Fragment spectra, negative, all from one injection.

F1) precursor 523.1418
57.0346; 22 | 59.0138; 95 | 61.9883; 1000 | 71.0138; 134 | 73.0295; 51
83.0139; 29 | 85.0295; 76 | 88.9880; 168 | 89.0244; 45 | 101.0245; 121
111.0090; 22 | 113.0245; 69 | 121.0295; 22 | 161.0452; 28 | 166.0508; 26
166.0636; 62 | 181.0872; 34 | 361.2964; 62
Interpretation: Ranked ion formulas (unconfirmed): C19H27N2O15- 0.81. Assuming C19H27N2O15-: main product ions: 113.0245 C5H5O3-, 101.0245 C4H5O3-, 89.0244 C3H5O3-, 88.9880 C2HO4-, 85.0295 C4H5O2-, 73.0295 C3H5O2-, 71.0138 C3H3O2-, 59.0138 C2H3O2-. Energy setting: 27.5.

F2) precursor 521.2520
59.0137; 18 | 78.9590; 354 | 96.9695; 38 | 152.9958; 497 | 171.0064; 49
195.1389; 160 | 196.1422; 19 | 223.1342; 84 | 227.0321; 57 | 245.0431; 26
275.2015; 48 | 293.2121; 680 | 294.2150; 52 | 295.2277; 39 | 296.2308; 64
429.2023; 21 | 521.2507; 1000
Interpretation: A weak lead: LPG 18:3;O, C24H43O10P, [M-H]-. Energy setting: 27.5.
Fragment ions: m/z 521.2507 C24H42O10P- (precursor); m/z 295.2277 C18H31O3-; m/z 293.2121 C18H29O3-; m/z 275.2015 C18H27O2-; m/z 227.0321 C6H12O7P-; m/z 223.1342 C13H19O3-; m/z 195.1389 C12H19O2-; m/z 171.0064 C3H8O6P-; m/z 152.9958 C3H6O5P-; m/z 96.9695 H2O4P-; m/z 78.9590 O3P-

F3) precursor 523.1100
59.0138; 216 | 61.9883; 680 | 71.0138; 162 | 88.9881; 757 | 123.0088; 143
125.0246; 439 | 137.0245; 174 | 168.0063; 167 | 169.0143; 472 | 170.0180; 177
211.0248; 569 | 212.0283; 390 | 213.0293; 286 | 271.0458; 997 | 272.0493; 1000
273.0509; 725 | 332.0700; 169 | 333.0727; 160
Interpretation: Ion formula C23H23O14-; adduct and structure open. Energy setting: 27.5.
Fragment ions: m/z 332.0700 C20H12O5-•; m/z 271.0458 C11H11O8-; m/z 211.0248 C9H7O6-; m/z 169.0143 C7H5O5-; m/z 168.0063 C7H4O5-•; m/z 137.0245 C7H5O3-; m/z 125.0246 C6H5O3-; m/z 88.9881 C2HO4-; m/z 71.0138 C3H3O2-; m/z 59.0138 C2H3O2-

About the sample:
Study organism: Saraca dives
Acquired on: Q Exactive
Dataset: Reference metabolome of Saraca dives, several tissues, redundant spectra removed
